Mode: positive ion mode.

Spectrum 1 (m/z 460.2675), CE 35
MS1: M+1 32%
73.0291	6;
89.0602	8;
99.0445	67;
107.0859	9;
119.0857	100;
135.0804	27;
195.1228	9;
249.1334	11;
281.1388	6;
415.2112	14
Neutral losses: C2H7N to 415.2112. By mass alone: 135.0804 C9H11O+, 119.0857 C9H11+, 107.0859 C8H11+, 99.0445 C5H7O2+, 89.0602 C4H9O2+, 73.0291 C3H5O2+. Tentative formulas, best first: C26H38NO6+ 0.16. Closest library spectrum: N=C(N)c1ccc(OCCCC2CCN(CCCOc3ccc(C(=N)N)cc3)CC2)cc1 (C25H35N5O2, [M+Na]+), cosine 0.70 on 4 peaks; too weak to name it. RT = 1.7 min

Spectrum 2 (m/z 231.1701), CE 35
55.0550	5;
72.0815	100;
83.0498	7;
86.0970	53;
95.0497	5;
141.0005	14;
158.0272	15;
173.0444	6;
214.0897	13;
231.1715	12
[M+H]+ of C11H22N2O3; a weak lead is ValylIsoleucine, CCC(C)C(NC(=O)C(N)C(C)C)C(=O)O or something close to it. Likely class: Carboxylic acids and derivatives. The spectrum may be mixed. RT = 2.1 min.
Annotated peaks: m/z 231.1715 C11H23N2O3+ (precursor); m/z 95.0497 C6H7O+; m/z 86.0970 C5H12N+; m/z 83.0498 C5H7O+; m/z 72.0815 C4H10N+; m/z 55.0550 C4H7+

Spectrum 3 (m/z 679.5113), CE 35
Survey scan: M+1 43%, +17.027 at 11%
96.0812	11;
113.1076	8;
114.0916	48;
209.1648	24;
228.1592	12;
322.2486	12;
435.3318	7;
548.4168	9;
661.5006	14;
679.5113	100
[M+H]+ of C36H66N6O6, probably O=C1CCCCCNC(=O)CCCCCNC(=O)CCCCCNC(=O)CCCCCNC(=O)CCCCCNC(=O)CCCCCN1. RT = 2.1 min.
Annotated peaks: m/z 679.5113 C36H67N6O6+ (precursor); m/z 322.2486 C16H30N6O+•; m/z 228.1592 C12H22NO3+; m/z 209.1648 C12H21N2O+; m/z 114.0916 C6H12NO+; m/z 113.1076 C6H13N2+; m/z 96.0812 C6H10N+
Ranked candidates for C36H66N6O6 [M+H]+: O=C1CCCCCNC(=O)CCCCCNC(=O)CCCCCNC(=O)CCCCCNC(=O)CCCCCNC(=O)CCCCCN1: 72%; something else: 28%

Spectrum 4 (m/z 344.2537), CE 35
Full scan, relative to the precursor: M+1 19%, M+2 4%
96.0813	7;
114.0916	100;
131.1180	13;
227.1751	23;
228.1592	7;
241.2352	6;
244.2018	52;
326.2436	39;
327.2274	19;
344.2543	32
C17H34N3O4+; most likely C17H33N3O4 as [M+H]+. No structure assigned. RT = 2.4 min.
Annotated peaks: m/z 344.2543 C17H34N3O4+ (precursor); m/z 244.2018 C12H26N3O2+; m/z 228.1592 C12H22NO3+; m/z 227.1751 C12H23N2O2+; m/z 131.1180 C6H15N2O+; m/z 114.0916 C6H12NO+; m/z 96.0813 C6H10N+

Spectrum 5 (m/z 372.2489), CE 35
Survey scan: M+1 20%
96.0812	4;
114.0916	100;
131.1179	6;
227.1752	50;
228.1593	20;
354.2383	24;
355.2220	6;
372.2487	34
C18H34N3O5+; most likely C18H33N3O5 as [M+H]+. No structure assigned. RT = 2.4 min.
Annotated peaks: m/z 372.2487 C18H34N3O5+ (precursor); m/z 228.1593 C12H22NO3+; m/z 227.1752 C12H23N2O2+; m/z 131.1179 C6H15N2O+; m/z 114.0916 C6H12NO+; m/z 96.0812 C6H10N+
Ranked candidates for C18H33N3O5 [M+H]+: NC(=O)CCCCCNC(=O)CCCCCNC(=O)CCCCC(=O)O (in silico): 12%; CC(=O)CCC(NC(=O)CCCCCNC(=O)CCCCCN)C(=O)O (in silico): 3%; something else: 85%

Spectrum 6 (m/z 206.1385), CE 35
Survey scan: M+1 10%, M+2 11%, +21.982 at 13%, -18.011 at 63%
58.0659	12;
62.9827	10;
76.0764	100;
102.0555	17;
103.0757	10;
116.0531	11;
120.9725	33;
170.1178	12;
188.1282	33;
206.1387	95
[M+H]+ of C9H19NO4, probably Dexpanthenol, CC(C)(CO)C(O)C(=O)NCCCO. RT = 2.5 min.
Annotated peaks: m/z 206.1387 C9H20NO4+ (precursor); m/z 188.1282 C9H18NO3+ (H2O lost); m/z 170.1178 C9H16NO2+ (2 H2O lost); m/z 103.0757 C5H11O2+ (piece *C(O)C(C)(C)CO); m/z 102.0555 C4H8NO2+ (piece *C(=O)NCCCO); m/z 76.0764 C3H10NO+; m/z 58.0659 C3H8N+
Ranked candidates for C9H19NO4 [M+H]+: Dexpanthenol, CC(C)(CO)C(O)C(=O)NCCCO: 87%; something else: 13%

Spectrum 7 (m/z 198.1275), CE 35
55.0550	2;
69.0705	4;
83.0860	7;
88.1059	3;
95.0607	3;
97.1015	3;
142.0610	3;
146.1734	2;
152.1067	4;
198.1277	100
Tentative composition C14H16N+. The spectrum may be mixed. RT = 2.7 min

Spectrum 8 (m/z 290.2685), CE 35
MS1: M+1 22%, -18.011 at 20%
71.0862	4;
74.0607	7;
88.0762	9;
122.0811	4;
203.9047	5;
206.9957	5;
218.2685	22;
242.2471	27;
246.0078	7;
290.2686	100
Tentative composition C16H36NO3+. A better scan would help confirm this. RT = 3.5 min

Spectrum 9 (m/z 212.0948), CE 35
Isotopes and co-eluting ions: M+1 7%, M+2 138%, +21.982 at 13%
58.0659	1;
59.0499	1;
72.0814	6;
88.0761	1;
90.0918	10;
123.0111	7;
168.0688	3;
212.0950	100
Ion formula C7H18NO4S+; adduct and structure open. RT = 3.5 min.
Annotated peaks: m/z 212.0950 C7H18NO4S+ (precursor); m/z 168.0688 C5H14NO3S+ (C2H4O lost); m/z 123.0111 C3H7O3S+ (C4H11NO lost); m/z 90.0918 C4H12NO+; m/z 88.0761 C4H10NO+; m/z 72.0814 C4H10N+; m/z 59.0499 C3H7O+; m/z 58.0659 C3H8N+
Ranked candidates for C7H17NO4S [M+H]+: C[N+](C)(CCO)CCCS(=O)(=O)[O-]: 30%; something else: 70%

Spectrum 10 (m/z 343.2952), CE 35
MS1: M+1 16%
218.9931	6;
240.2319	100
Ion formula C19H39N2O3+; adduct and structure open. RT = 3.8 min

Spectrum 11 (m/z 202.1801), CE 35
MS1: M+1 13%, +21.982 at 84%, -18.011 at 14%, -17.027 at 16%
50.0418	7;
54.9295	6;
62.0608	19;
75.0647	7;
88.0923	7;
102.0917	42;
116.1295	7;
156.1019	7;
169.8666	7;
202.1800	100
[M+H]+ of C11H23NO2, probably 4-Hydroxy-1-(2-hydroxyethyl)-2,2,6,6-tetramethylpiperidine, CC1(C)CC(O)CC(C)(C)N1CCO. RT = 3.9 min.
Annotated peaks: m/z 202.1800 C11H24NO2+ (precursor); m/z 102.0917 C5H12NO+; m/z 62.0608 C2H8NO+
Ranked candidates for C11H23NO2 [M+H]+: 4-Hydroxy-1-(2-hydroxyethyl)-2,2,6,6-tetramethylpiperidine, CC1(C)CC(O)CC(C)(C)N1CCO: 82%; something else: 18%

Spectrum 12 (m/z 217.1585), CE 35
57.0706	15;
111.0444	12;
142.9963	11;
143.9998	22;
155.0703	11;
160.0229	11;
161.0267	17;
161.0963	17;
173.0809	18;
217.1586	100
Tentative composition C15H21O+. This spectrum alone may not be enough to confirm it. The spectrum may be mixed. RT = 5.2 min

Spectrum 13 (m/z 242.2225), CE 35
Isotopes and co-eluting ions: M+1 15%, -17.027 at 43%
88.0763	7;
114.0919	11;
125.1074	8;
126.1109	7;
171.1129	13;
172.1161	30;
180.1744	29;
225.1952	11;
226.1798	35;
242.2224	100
By mass alone: 125.1074 C7H13N2+, 114.0919 C6H12NO+, 88.0763 C4H10NO+. RT = 5.6 min

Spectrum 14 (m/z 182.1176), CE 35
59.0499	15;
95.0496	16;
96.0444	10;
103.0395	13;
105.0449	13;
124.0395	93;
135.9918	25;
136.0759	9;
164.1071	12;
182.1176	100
C10H16NO2+; most likely C10H15NO2 as [M+H]+. No structure assigned. The spectrum may be mixed. RT = 5.8 min.
Annotated peaks: m/z 182.1176 C10H16NO2+ (precursor); m/z 164.1071 C10H14NO+ (H2O lost); m/z 136.0759 C8H10NO+ (C2H6O lost); m/z 124.0395 C6H6NO2+ (C4H10 lost); m/z 96.0444 C5H6NO+ (C5H10O lost); m/z 95.0496 C6H7O+ (C4H9NO lost); m/z 59.0499 C3H7O+
Ranked candidates for C10H15NO2 [M+H]+: Etilefrine, CCNCC(O)c1cccc(O)c1: 19%; Oxilofrine, CNC(C)C(O)c1ccc(O)cc1: 3%; something else: 78%

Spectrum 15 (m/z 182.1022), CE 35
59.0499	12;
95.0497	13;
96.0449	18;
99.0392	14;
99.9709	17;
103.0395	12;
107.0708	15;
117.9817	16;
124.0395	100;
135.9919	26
By mass alone: 107.0708 C4H11O3+. The spectrum may be mixed. RT = 5.9 min

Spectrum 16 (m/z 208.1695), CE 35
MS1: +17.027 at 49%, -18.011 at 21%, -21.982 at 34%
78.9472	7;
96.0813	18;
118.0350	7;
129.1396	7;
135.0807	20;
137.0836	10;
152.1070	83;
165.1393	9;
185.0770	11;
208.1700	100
Tentative composition C13H22NO+. This spectrum alone may not be enough to confirm it. RT = 5.9 min.
Annotated peaks: m/z 208.1700 C13H22NO+ (precursor); m/z 152.1070 C9H14NO+ (C4H8 lost); m/z 137.0836 C8H11NO+•; m/z 135.0807 C9H11O+ (C4H11N lost); m/z 96.0813 C6H10N+
Ranked candidates for C13H21NO [M+H]+: 4-[2-(tert-butylamino)ethyl]-2-methylphenol, Cc1cc(CCNC(C)(C)C)ccc1O: 15%; 4-[3-(tert-butylamino)propyl]phenol, CC(C)(C)NCCCc1ccc(O)cc1: 4%; something else: 81%

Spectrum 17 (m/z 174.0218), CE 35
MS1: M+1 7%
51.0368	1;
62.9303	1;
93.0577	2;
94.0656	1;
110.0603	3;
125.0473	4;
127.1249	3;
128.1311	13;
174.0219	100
C6H8NO3S+; most likely C6H7NO3S as [M+H]+. No structure assigned. RT = 5.9 min

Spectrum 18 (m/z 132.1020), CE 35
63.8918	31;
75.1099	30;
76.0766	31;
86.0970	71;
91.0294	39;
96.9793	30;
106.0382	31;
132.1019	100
C6H14NO2+; most likely C6H13NO2 as [M+H]+. No structure assigned. The spectrum may be mixed. RT = 6.0 min

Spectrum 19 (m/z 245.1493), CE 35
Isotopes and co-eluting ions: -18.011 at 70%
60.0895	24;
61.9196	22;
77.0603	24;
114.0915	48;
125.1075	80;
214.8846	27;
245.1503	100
Tentative composition C11H21N2O4+. RT = 6.1 min.
Annotated peaks: m/z 245.1503 C11H21N2O4+ (precursor); m/z 125.1075 C7H13N2+; m/z 114.0915 C6H12NO+; m/z 77.0603 C3H9O2+
Ranked candidates for C11H20N2O4 [M+H]+: 2-(6-acetamidohexanoylamino)propanoic acid, CC(=O)NCCCCCC(=O)NC(C)C(=O)O: 20%; something else: 80%

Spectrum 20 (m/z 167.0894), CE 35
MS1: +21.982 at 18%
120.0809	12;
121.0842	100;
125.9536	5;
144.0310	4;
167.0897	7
Ion formula C9H12NO2+; adduct and structure open. The selected precursor is its M+1 isotope peak. RT = 6.4 min

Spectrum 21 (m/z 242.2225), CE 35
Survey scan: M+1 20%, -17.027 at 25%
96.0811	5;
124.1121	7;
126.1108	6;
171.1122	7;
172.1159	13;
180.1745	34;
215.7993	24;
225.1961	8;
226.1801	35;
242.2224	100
Neutral losses: NH3 to 225.1961. By mass alone: 124.1121 C8H14N+, 96.0811 C6H10N+. RT = 6.5 min

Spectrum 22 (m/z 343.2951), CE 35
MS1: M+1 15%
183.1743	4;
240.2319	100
Ion formula C19H39N2O3+; adduct and structure open. RT = 6.7 min

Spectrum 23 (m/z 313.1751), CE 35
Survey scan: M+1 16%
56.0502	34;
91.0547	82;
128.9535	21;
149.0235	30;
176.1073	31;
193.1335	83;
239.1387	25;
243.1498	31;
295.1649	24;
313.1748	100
Neutral losses: H2O to 295.1649. By mass alone: 91.0547 C7H7+. RT = 6.8 min

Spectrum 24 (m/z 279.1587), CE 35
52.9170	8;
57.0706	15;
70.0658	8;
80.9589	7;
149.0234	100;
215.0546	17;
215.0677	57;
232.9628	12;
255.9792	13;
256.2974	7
C16H23O4+; most likely C16H22O4 as [M+H]+. No structure assigned. Likely class: Benzene and substituted derivatives. RT = 6.8 min.
Annotated peaks: m/z 149.0234 C8H5O3+; m/z 57.0706 C4H9+
Ranked candidates for C16H22O4 [M+H]+: Dibutyl phthalate, CCCCOC(=O)c1ccccc1C(=O)OCCCC: 30%; Diisobutyl phthalate, CC(C)COC(=O)c1ccccc1C(=O)OCC(C)C: 11%; Octyl hydrogen phthalate, CCCCCCCCOC(=O)c1ccccc1C(=O)O: 6%; 2-Methyl butyl propyl phthalate, CCCOC(=O)c1ccccc1C(=O)OCC(C)CC: 5%; MEHP, CCCCC(CC)COC(=O)c1ccccc1C(=O)O: 5%; something else: 43%

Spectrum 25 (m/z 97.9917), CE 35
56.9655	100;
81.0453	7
Likely inorganic or metal-containing ion. RT = 7.5 min

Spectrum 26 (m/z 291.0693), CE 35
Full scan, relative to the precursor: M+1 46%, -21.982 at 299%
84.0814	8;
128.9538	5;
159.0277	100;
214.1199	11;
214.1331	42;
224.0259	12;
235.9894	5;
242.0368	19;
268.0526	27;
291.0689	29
Neutral losses: C5H8O4 to 159.0277. By mass alone: 84.0814 C5H10N+. RT = 8.2 min

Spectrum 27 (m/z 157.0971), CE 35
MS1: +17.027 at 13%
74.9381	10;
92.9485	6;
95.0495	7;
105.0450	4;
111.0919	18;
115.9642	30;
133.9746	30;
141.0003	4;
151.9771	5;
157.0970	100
C7H13N2O2+; most likely C7H12N2O2 as [M+H]+. No structure assigned. RT = 8.3 min

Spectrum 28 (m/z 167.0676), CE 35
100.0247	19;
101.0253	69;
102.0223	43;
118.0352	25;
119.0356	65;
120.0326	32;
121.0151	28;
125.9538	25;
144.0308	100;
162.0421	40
By mass alone: 119.0356 C5H3N4+. The spectrum may be mixed. RT = 8.5 min

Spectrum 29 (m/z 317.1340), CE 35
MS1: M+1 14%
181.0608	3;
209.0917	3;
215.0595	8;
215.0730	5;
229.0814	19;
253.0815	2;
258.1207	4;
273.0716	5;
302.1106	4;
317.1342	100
C13H21N2O7+; most likely C13H20N2O7 as [M+H]+. No structure assigned. RT = 8.6 min

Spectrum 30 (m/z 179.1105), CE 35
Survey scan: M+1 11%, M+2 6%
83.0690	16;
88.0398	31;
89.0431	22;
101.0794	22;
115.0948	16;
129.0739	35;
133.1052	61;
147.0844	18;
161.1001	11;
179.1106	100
Ion formula C7H16NO4+; adduct and structure open. The selected precursor is its M+1 isotope peak. RT = 8.7 min

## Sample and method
Acquired on: Q Exactive
Study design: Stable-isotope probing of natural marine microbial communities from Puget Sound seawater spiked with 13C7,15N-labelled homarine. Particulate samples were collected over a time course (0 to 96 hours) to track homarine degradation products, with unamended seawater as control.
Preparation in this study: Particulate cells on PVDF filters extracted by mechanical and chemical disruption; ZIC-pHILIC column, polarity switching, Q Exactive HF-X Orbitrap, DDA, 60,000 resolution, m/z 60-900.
Material: marine particulate matter on filter
Method: HILIC positive mode DDA
Latitude and longitude as deposited: 48.15 N, 123.01 W
Setting: Puget Sound seawater, 8 m depth, summer
Time: 0 hours
Treatment: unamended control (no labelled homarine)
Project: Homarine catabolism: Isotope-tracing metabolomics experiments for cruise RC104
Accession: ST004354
